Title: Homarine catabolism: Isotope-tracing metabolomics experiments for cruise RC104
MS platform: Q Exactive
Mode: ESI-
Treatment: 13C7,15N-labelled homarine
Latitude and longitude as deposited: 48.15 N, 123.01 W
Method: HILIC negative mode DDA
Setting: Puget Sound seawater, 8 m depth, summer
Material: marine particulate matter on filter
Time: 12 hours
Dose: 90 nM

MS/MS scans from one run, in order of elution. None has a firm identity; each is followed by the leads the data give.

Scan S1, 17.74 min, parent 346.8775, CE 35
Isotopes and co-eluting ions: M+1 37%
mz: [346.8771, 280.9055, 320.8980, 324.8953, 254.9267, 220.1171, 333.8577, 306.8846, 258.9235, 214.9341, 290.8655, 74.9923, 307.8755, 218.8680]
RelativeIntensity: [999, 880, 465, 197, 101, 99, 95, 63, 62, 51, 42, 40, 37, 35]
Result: Reads as inorganic or metal-containing ion.

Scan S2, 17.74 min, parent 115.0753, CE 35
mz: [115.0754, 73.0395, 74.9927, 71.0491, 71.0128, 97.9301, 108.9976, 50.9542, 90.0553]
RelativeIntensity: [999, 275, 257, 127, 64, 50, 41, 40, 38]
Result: Fragments with one fitting formula: 73.0395 C2H5N2O-, 71.0128 C3H3O2-.

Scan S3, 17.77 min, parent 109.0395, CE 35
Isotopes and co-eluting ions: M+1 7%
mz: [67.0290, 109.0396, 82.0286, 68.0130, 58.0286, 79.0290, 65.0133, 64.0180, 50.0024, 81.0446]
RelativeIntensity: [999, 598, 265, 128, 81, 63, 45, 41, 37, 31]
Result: Mass differences fit HCN to 82.0286, C2H2O to 67.0290. Fragments with one fitting formula: 82.0286 C4H4NO-, 79.0290 C4H3N2-, 68.0130 C3H2NO-, 67.0290 C3H3N2-.

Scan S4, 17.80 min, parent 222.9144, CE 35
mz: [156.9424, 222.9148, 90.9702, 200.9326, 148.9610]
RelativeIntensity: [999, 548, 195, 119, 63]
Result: Reads as inorganic or metal-containing ion.

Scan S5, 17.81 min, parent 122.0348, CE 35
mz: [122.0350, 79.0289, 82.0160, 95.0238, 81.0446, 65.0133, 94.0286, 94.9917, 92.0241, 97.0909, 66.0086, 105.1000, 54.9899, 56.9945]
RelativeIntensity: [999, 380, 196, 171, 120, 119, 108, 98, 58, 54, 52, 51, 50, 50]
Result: Mass differences fit HCN to 95.0238, CH2O to 92.0241, HNCO to 79.0289. Fragments with one fitting formula: 95.0238 C4H3N2O-, 92.0241 C4H2N3-, 79.0289 C4H3N2-.

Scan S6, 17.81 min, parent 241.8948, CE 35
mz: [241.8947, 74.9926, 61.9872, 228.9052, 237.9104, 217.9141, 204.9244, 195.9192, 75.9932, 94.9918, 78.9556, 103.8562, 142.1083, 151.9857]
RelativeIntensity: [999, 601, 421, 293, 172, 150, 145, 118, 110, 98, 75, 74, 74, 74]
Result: Reads as inorganic or metal-containing ion.

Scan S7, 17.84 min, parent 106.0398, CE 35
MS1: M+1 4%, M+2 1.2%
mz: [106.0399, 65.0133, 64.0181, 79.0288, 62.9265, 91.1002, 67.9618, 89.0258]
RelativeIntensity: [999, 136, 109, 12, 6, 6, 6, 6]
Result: Fragments with one fitting formula: 79.0288 C4H3N2-, 64.0181 C4H2N-.

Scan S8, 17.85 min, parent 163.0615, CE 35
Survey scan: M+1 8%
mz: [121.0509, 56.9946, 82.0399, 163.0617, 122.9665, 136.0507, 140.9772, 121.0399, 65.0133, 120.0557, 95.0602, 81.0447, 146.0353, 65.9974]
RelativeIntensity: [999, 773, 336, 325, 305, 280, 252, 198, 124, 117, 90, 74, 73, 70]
assignment: ["C5H5N4- (C2H2O lost)", null, "C3H4N3- (C4H3NO lost)", "C7H7N4O- precursor", null, "C6H6N3O- (HCN lost)", null, "C6H5N2O- (CH2N2 lost)", "C3HN2- (C4H6N2O lost)", "C6H6N3- (HNCO lost)", "C5H7N2- (C2N2O lost)", "C4H5N2- (C3H2N2O lost)", "C7H4N3O- (NH3 lost)", "C3NO- (C4H7N3 lost)"]
Result: Best ion formula, uncertain: C7H7N4O-. Another ion of the same compound would help confirm this.

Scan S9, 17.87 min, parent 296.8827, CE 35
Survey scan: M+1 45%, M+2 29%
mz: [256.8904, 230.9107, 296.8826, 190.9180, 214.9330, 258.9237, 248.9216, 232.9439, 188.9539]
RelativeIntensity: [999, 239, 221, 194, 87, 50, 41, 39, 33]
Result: Reads as inorganic or metal-containing ion.

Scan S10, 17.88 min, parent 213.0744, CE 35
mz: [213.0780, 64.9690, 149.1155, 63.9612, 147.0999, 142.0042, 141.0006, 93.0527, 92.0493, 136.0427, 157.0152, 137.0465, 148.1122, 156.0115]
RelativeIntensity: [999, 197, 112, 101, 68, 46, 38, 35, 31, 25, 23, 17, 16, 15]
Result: Fragments with one fitting formula: 92.0493 C6H6N-. The spectrum may be mixed.

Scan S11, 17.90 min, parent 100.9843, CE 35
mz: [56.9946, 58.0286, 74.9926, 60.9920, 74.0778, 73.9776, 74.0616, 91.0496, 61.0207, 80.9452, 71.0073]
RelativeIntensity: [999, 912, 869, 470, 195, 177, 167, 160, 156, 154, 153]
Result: Mass differences fit CO2 to 56.9946.

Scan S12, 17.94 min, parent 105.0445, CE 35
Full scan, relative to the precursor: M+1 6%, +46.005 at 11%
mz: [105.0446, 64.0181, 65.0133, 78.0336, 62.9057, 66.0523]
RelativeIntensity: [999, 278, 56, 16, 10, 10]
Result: Fragments with one fitting formula: 78.0336 C5H4N-, 64.0181 C4H2N-.

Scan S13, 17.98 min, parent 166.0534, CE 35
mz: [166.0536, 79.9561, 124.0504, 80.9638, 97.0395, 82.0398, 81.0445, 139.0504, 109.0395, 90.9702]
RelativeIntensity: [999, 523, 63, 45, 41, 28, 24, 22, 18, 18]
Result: Ranked ion formulas (unconfirmed): C5H12NO3S-, score 0.38.

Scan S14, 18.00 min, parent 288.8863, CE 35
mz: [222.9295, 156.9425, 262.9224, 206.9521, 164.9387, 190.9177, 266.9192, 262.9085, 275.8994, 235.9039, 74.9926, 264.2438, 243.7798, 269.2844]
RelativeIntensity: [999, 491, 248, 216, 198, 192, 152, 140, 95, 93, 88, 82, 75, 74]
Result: Reads as inorganic or metal-containing ion.

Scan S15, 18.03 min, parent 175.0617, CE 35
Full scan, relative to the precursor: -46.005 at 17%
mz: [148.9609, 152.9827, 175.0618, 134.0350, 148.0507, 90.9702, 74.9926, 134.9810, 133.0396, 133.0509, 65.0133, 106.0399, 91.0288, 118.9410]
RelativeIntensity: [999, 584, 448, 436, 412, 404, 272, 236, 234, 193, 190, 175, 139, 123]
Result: Best ion formula, uncertain: C8H7N4O-.

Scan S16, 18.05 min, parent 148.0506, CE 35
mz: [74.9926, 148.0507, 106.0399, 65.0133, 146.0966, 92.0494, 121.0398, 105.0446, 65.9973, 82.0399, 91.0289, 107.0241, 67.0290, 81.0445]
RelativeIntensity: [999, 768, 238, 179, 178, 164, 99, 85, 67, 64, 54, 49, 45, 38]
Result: Mass differences fit C2H2O to 106.0399. Fragments with one fitting formula: 106.0399 C5H4N3-, 105.0446 C6H5N2-, 92.0494 C6H6N-, 91.0289 C5H3N2-, 82.0399 C3H4N3-.

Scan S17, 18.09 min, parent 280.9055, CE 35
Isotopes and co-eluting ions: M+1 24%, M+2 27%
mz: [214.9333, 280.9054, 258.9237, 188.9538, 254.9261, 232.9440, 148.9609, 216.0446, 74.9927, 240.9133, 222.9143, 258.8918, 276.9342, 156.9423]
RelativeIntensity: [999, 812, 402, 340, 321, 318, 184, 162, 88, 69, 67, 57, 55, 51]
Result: Reads as inorganic or metal-containing ion.

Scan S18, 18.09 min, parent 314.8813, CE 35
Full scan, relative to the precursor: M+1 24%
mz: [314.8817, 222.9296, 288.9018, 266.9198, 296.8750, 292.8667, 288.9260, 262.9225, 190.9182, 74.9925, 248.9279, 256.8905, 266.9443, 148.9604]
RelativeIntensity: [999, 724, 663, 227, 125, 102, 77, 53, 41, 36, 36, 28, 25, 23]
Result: Reads as inorganic or metal-containing ion. A better scan would help confirm this.

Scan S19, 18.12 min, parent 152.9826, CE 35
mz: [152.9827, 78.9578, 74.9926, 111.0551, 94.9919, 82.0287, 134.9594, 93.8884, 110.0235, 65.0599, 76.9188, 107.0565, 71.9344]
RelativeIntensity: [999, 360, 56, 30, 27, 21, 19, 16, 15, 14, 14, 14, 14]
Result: No annotation. The spectrum may be mixed.

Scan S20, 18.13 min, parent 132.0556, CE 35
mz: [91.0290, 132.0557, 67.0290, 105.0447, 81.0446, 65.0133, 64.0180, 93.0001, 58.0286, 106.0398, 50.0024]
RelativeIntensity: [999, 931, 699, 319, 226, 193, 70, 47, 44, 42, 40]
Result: Mass differences fit HCN to 105.0447. Fragments with one fitting formula: 105.0447 C6H5N2-, 91.0290 C5H3N2-, 64.0180 C4H2N-.

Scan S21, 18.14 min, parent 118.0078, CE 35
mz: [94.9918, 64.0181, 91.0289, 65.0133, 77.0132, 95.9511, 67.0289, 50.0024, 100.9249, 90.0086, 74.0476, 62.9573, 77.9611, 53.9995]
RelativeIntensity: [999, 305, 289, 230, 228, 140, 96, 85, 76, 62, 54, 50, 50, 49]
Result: Unassigned.

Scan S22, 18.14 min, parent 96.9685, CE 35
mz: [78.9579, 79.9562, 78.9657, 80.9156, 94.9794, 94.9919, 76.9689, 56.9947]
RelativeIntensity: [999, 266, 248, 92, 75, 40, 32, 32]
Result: Reads as inorganic or metal-containing ion. The spectrum may be mixed.

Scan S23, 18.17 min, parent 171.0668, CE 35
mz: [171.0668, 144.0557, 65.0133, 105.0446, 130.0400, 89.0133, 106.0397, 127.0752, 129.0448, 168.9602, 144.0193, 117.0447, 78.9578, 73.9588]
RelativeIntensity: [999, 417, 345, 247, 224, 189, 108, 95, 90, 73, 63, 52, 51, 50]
assignment: ["C9H7N4- precursor", "C8H6N3- (HCN lost)", "C3HN2- (C6H6N2 lost)", "C6H5N2- (C3H2N2 lost)", "C7H4N3- (C2H3N lost)", null, "C5H4N3- (C4H3N lost)", null, "C8H5N2- (CH2N2 lost)", null, null, "C7H5N2- (C2H2N2 lost)", null, null]
Result: Best ion formula, uncertain: C9H7N4-. This spectrum alone may not be enough to confirm it.
Possible structures for C9H8N4 [M-H]- (probability): 14% 2-(2-phenylhydrazinyl)propanedinitrile, N#CC(C#N)NNc1ccccc1 | 5% CC(CC(C#N)C#N)C(C#N)C#N (in silico) | 4% 2-ethylpropane-1,1,3,3-tetracarbonitrile, CCC(C(C#N)C#N)C(C#N)C#N | 77% something else

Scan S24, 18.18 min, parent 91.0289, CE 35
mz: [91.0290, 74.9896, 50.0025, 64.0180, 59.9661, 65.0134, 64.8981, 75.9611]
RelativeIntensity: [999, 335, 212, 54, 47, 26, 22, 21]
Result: Fragments with one fitting formula: 64.0180 C4H2N-. The spectrum may be mixed.

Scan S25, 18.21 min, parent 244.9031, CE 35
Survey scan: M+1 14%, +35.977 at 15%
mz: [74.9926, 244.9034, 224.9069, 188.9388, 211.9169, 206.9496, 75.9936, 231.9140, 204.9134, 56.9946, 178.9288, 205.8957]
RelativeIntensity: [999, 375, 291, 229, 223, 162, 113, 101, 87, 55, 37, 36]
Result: Reads as inorganic or metal-containing ion.

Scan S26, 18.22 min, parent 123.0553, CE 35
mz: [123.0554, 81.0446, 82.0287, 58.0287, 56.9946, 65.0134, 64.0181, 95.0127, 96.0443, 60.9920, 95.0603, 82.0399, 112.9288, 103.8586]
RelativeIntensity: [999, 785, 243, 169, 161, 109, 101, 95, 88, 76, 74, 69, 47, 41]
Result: Mass differences fit HCN to 96.0443, C2H2O to 81.0446. Fragments with one fitting formula: 95.0603 C5H7N2-, 82.0399 C3H4N3-, 82.0287 C4H4NO-, 81.0446 C4H5N2-, 64.0181 C4H2N-.

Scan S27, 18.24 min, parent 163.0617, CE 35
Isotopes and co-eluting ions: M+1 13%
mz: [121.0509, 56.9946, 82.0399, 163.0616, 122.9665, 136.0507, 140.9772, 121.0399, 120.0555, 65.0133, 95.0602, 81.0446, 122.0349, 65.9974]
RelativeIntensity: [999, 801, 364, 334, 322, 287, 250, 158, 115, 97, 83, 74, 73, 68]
assignment: ["C5H5N4- (C2H2O lost)", null, "C3H4N3- (C4H3NO lost)", "C7H7N4O- precursor", null, "C6H6N3O- (HCN lost)", null, "C6H5N2O- (CH2N2 lost)", "C6H6N3- (HNCO lost)", "C3HN2- (C4H6N2O lost)", "C5H7N2- (C2N2O lost)", "C4H5N2- (C3H2N2O lost)", "C5H4N3O- (C2H3N lost)", "C3NO- (C4H7N3 lost)"]
Result: Best ion formula, uncertain: C7H7N4O-. Another ion of the same compound would help confirm this.

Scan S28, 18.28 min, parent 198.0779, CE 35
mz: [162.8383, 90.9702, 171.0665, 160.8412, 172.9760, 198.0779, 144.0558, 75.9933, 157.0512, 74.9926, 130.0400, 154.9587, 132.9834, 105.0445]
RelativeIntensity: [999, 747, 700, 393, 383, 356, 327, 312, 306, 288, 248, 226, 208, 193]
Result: Mass differences fit HCN to 171.0665. Fragments with one fitting formula: 105.0445 C6H5N2-.

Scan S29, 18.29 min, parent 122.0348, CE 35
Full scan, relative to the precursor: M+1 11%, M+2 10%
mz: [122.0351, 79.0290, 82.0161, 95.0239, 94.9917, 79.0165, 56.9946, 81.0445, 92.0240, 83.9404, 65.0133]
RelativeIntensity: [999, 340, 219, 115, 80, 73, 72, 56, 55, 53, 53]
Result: Mass differences fit HCN to 95.0239, CH2O to 92.0240, HNCO to 79.0290. Fragments with one fitting formula: 95.0239 C4H3N2O-, 92.0240 C4H2N3-, 79.0290 C4H3N2-.
